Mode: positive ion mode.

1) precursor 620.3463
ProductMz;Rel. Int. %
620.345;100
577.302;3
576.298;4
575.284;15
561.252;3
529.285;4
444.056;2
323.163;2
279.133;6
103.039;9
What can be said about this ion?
Mass differences fit C3H9NO2 to 529.285. Fragments with one fitting formula: 103.039 C4H7O3+. Elutes at 5.6 min.

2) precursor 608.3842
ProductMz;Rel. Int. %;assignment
608.385;49;C26H58NO14+ precursor
593.365;7;
592.359;27;
591.357;100;C26H55O14+
547.330;9;C24H51O13+ from *OCCOCCOCCOCCOCCOCCOCCOCCOCCOCCOCCOCCO
353.215;6;
309.192;5;C14H29O7+ from *CCOCCOCCOCCOCCOCCOCCO
133.086;9;C6H13O3+ from *CCOCCOCCO
Identity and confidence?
Likely HO-PEG13-OH, OCCOCCOCCOCCOCCOCCOCCOCCOCCOCCOCCOCCOCCO (C26H54O14, [M+NH4]+). Elutes at 5.7 min.
Candidates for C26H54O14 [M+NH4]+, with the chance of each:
- HO-PEG13-OH, OCCOCCOCCOCCOCCOCCOCCOCCOCCOCCOCCOCCOCCO: 0.75
- not listed: 0.25

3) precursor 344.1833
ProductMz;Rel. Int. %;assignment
344.183;69;C20H26NO4+ precursor
328.161;25;
327.156;100;C20H23O4+
312.129;11;
302.025;8;
296.134;9;
151.072;12;
145.058;9;
128.061;9;
107.045;31;
What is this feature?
Best ion formula, uncertain: C20H26NO4+. Elutes at 5.7 min.

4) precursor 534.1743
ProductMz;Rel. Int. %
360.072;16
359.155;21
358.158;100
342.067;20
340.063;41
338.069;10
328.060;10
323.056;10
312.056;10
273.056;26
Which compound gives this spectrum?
Ranked ion formulas (unconfirmed): C21H32N3O11S+, score 0.09. Elutes at 5.8 min.

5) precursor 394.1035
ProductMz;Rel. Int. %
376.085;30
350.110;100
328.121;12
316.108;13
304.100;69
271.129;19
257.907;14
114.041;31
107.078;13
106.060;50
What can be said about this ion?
Ranked ion formulas (unconfirmed): C15H19F3N3O4S+, score 0.46. Elutes at 5.9 min.

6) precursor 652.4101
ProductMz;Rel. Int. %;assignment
652.411;84;C28H62NO15+ precursor
637.391;8;
636.388;30;
635.383;100;C28H59O15+
591.353;5;C26H55O14+ from *OCCOCCOCCOCCOCCOCCOCCOCCOCCOCCOCCOCCOCCO
397.246;5;
353.217;6;C16H33O8+ from *CCOCCOCCOCCOCCOCCOCCOCCO
309.189;6;C14H29O7+ from *CCOCCOCCOCCOCCOCCOCCO
133.084;6;C6H13O3+ from *CCOCCOCCO
Which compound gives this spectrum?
Likely HO-PEG14-OH, OCCOCCOCCOCCOCCOCCOCCOCCOCCOCCOCCOCCOCCOCCO (C28H58O15, [M+NH4]+). Likely class: Organooxygen compounds. Elutes at 5.9 min.
Candidates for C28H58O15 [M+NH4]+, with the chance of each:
- HO-PEG14-OH, OCCOCCOCCOCCOCCOCCOCCOCCOCCOCCOCCOCCOCCOCCO: 0.78
- not listed: 0.22

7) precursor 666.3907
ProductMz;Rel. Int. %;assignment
666.388;100;C28H60NO16+ precursor
651.376;6;
650.364;23;
649.361;72;C28H57O16+
411.224;3;
353.214;4;C16H33O8+
323.168;5;C14H27O8+
279.138;3;C19H19O2+
103.035;23;
Identity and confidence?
Best ion formula, uncertain: C28H60NO16+. Elutes at 6.0 min.

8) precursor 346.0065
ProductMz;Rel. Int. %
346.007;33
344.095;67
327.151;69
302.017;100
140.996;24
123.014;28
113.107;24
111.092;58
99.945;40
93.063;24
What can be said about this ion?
Mass differences fit CO2 to 302.017. Fragments with one fitting formula: 113.107 C6H13N2+, 111.092 C6H11N2+. Elutes at 6.1 min.

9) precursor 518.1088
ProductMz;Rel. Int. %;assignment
518.110;100;C24H22ClFN3O7+ precursor
344.079;5;
343.076;5;
342.077;24;
326.066;16;
325.070;11;
324.067;66;
297.058;10;C17H11ClFN2+
296.049;5;
262.087;5;
Annotation?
[M+H]+ of C24H21ClFN3O7; a weak lead is 1-hydroxymidazolam beta-glucuronide, O=C(O)C1OC(OCc2ncc3n2-c2ccc(Cl)cc2C(c2ccccc2F)=NC3)C(O)C(O)C1O or something close to it. Likely class: Benzodiazepines. Elutes at 6.3 min.
Candidates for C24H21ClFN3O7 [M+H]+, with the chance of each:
- 1-hydroxymidazolam beta-glucuronide, O=C(O)C1OC(OCc2ncc3n2-c2ccc(Cl)cc2C(c2ccccc2F)=NC3)C(O)C(O)C1O: 0.64
- 4-hydroxymidazolam beta-glucuronide, Cc1ncc2n1-c1ccc(Cl)cc1C(c1ccccc1F)=NC2OC1OC(C(=O)O)C(O)C(O)C1O: 0.05
- not listed: 0.31

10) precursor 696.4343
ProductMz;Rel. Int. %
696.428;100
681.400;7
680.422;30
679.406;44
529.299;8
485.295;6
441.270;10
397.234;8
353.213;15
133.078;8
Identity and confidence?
Mass differences fit NH3 to 679.406. Ranked ion formulas (unconfirmed): C43H58N3O5+, score 0.18. Elutes at 6.3 min.

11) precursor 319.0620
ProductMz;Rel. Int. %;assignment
319.064;100;C16H13ClFN2O2+ precursor
275.053;1;
273.056;4;C15H11ClFN2+
260.061;1;C15H12ClFN+
259.037;2;
258.050;3;C15H10ClFN+
257.124;2;
248.051;1;
125.006;1;
109.047;1;
Identity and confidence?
Tentatively Flutemazepam, CN1C(=O)C(O)N=C(c2ccccc2F)c2cc(Cl)ccc21 (C16H12ClFN2O2, [M+H]+). Elutes at 6.4 min.
Candidates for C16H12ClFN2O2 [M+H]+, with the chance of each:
- Flutemazepam, CN1C(=O)C(O)N=C(c2ccccc2F)c2cc(Cl)ccc21: 0.62
- not listed: 0.38

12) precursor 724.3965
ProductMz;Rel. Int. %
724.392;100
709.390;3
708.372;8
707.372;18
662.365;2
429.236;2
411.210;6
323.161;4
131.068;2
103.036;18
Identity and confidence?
Mass differences fit NH3 to 707.372. Ranked ion formulas (unconfirmed): C36H58N3O12+, score 0.15. Elutes at 6.4 min.

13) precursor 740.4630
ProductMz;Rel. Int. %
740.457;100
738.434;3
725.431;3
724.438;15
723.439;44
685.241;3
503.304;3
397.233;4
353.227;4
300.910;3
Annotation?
Mass differences fit NH3 to 723.439. Ranked ion formulas (unconfirmed): C38H66N3O11+, score 0.40. Elutes at 6.4 min.

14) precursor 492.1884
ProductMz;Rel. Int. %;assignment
492.188;4;C22H30N5O6S+ precursor
352.116;5;C20H18NO5+
351.117;25;
350.114;100;
307.108;5;
304.110;8;C15H18N3O2S+
143.085;12;C11H11+
128.047;5;
115.054;6;C9H7+
Best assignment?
[M+H]+ of C22H29N5O6S; a weak lead is CCN1CCN(C(=O)NC(C(=O)NCC2NC(C(=O)O)C(C)(C)S2)c2ccccc2)C(=O)C1=O or something close to it. Likely class: Carboxylic acids and derivatives. Elutes at 6.4 min.
Candidates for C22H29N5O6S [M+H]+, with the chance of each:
- CCN1CCN(C(=O)NC(C(=O)NCC2NC(C(=O)O)C(C)(C)S2)c2ccccc2)C(=O)C1=O: 0.43
- not listed: 0.57

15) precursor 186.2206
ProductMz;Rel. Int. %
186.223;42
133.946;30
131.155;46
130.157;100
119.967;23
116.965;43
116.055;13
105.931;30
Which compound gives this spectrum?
Composition C12H28N+; not identified further. This scan alone may not settle the call. Much of the strong signal is not assigned to this ion. Elutes at 6.5 min.

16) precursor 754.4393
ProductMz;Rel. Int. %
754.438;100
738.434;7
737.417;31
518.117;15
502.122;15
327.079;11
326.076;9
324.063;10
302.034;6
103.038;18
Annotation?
Mass differences fit NH3 to 737.417. Fragments with one fitting formula: 103.038 C4H7O3+. Elutes at 6.6 min.

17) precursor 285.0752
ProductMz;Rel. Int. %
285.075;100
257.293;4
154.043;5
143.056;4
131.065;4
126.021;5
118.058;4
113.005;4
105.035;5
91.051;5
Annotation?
Unknown. Elutes at 6.6 min.

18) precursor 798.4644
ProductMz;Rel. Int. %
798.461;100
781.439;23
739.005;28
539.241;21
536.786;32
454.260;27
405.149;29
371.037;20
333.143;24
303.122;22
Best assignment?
Mass differences fit NH3 to 781.439. Elutes at 6.7 min.

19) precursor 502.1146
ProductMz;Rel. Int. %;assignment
502.115;54;C24H22ClFN3O6+ precursor
328.078;21;
327.086;16;
326.083;100;C18H14ClFN3+
325.069;4;C18H13O6+
292.118;13;
291.116;30;
103.042;5;
Identity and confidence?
Tentatively Cc1n2c(c[n+]1C1OC(C(=O)[O-])C(O)C(O)C1O)CN=C(c1ccccc1F)c1cc(Cl)ccc1-2 (C24H21ClFN3O6, [M+H]+). Likely class: Benzodiazepines. Elutes at 6.8 min.
Candidates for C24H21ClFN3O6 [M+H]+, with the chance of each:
- Cc1n2c(c[n+]1C1OC(C(=O)[O-])C(O)C(O)C1O)CN=C(c1ccccc1F)c1cc(Cl)ccc1-2: 0.65
- not listed: 0.35

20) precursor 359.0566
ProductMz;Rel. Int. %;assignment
359.055;100;C18H13ClFN2O3+ precursor
317.073;3;
315.069;2;C17H13ClFN2O+
300.044;2;C16H11ClNO3+
298.065;2;
297.058;13;C17H11ClFN2+
274.040;2;
262.083;2;
123.022;19;
113.040;2;C6H6FO+
Annotation?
Best ion formula, uncertain: C18H13ClFN2O3+. Elutes at 6.8 min.
Candidates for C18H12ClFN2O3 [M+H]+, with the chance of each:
- Cc1ncc(C(=O)O)n1-c1ccc(Cl)cc1C(=O)c1ccccc1F: 0.45
- not listed: 0.55

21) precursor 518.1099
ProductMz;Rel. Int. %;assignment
518.107;100;C24H22ClFN3O7+ precursor
343.064;11;
342.080;15;C18H14ClFN3O+
326.064;24;
325.068;8;
324.066;65;
298.059;14;
297.057;15;
296.050;17;
289.088;9;
What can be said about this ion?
C24H22ClFN3O7+; most likely C24H21ClFN3O7 as [M+H]+. No structure assigned. Elutes at 6.9 min.
Candidates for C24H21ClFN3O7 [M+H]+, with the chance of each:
- 1-hydroxymidazolam beta-glucuronide, O=C(O)C1OC(OCc2ncc3n2-c2ccc(Cl)cc2C(c2ccccc2F)=NC3)C(O)C(O)C1O: 0.38
- 4-hydroxymidazolam beta-glucuronide, Cc1ncc2n1-c1ccc(Cl)cc1C(c1ccccc1F)=NC2OC1OC(C(=O)O)C(O)C(O)C1O: 0.14
- O=C(O)C1OC(OCc2cnc3n2-c2ccc(Cl)cc2C(c2ccccc2F)=NC3)C(O)C(O)C1O: 0.10
- not listed: 0.38

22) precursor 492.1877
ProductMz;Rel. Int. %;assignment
352.121;8;
351.116;19;
350.112;100;
307.111;11;C15H19N2O3S+
304.110;5;C15H18N3O2S+
143.078;5;
115.055;6;C9H7+
Which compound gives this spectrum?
[M+H]+ of C22H29N5O6S; a weak lead is CCN1CCN(C(=O)NC(C(=O)NCC2NC(C(=O)O)C(C)(C)S2)c2ccccc2)C(=O)C1=O or something close to it. Likely class: Carboxylic acids and derivatives. Elutes at 7.0 min.
Candidates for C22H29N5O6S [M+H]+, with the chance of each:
- CCN1CCN(C(=O)NC(C(=O)NCC2NC(C(=O)O)C(C)(C)S2)c2ccccc2)C(=O)C1=O: 0.41
- not listed: 0.59

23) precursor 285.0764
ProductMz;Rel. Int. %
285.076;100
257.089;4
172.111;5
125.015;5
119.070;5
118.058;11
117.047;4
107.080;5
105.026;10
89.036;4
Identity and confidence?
Fragments with one fitting formula: 119.070 C5H11O3+, 107.080 C3H11N2O2+. Elutes at 7.0 min.

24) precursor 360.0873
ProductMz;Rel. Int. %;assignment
360.088;100;C18H16ClFN3O2+ precursor
358.075;2;
331.063;3;C17H13ClFN2O2+
298.153;4;
289.062;2;
287.074;5;C16H13ClFN2+
275.056;6;C14H12ClN2O2+
274.059;6;
273.056;26;C15H11ClFN2+
117.051;2;
Identity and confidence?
Best ion formula, uncertain: C18H16ClFN3O2+. Another ion of the same compound would help confirm this. Elutes at 7.1 min.

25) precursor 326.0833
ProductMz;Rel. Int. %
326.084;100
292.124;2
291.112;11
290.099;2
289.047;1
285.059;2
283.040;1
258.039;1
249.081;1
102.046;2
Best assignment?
Best ion formula, uncertain: C18H14ClFN3+. This scan alone may not settle the call. Elutes at 7.1 min.

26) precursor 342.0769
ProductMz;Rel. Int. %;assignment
342.076;100;C18H14ClFN3O+ precursor
326.062;27;
325.067;13;
324.068;84;C18H12ClFN3+
315.088;9;
307.101;8;
298.013;9;
297.049;10;
279.049;9;
276.045;13;
What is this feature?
Likely alpha-Hydroxymidazolam, OCc1ncc2n1-c1ccc(Cl)cc1C(c1ccccc1F)=NC2 (C18H13ClFN3O, [M+H]+). Elutes at 7.2 min.
Candidates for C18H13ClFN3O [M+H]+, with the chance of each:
- alpha-Hydroxymidazolam, OCc1ncc2n1-c1ccc(Cl)cc1C(c1ccccc1F)=NC2: 0.83
- not listed: 0.17

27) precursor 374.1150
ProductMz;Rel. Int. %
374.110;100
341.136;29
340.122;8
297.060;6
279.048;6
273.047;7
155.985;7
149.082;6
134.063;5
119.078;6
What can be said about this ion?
Ranked ion formulas (unconfirmed): C18H20N3O4S+, score 0.63; C16H19F3N3O2S+, score 0.27. Top candidate: [M+H]+ of C18H19N3O4S. Assuming C18H20N3O4S+: fragment formulas: 297.060 C17H13O3S+, 279.048 C17H11O2S+, 273.047 C17H9N2S+, 155.985 C4H2N3O2S+, 149.082 C6H13O4+, 134.063 C5H12NOS+. Elutes at 7.6 min.

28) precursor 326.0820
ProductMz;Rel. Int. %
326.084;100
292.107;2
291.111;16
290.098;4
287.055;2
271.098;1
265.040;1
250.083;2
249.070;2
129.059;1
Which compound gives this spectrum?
Best ion formula, uncertain: C18H14ClFN3+. Elutes at 7.7 min.

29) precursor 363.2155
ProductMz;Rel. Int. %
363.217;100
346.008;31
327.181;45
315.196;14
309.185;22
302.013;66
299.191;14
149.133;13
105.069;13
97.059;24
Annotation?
Best ion formula, uncertain: C21H31O5+. This scan alone may not settle the call. Elutes at 7.8 min.

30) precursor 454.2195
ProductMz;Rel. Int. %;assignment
454.218;99;C26H32NO6+ precursor
356.156;8;
342.008;8;
279.194;12;
278.189;100;C20H24N+
233.129;8;
117.074;16;
105.068;36;C8H9+
103.046;8;
93.066;8;
Best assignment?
Best ion formula, uncertain: C26H32NO6+. Elutes at 8.0 min.

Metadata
Sample origin: Homo sapiens
Acquired on: micrOTOF-Q II
Method: reverse phase C18, ESI positive, micrOTOF-Q II
Clinical group: COVID-19 (SARS-CoV-2), hospitalized
Extract: acetonitrile-methanol (1:1)
Material: blood
Study: Randomized clinical trial for the treatment of moderate to severe cases of the disease caused by the new coronavirus-2019 with chloroquine and placebo versus chloroquine and colchicine
Accession: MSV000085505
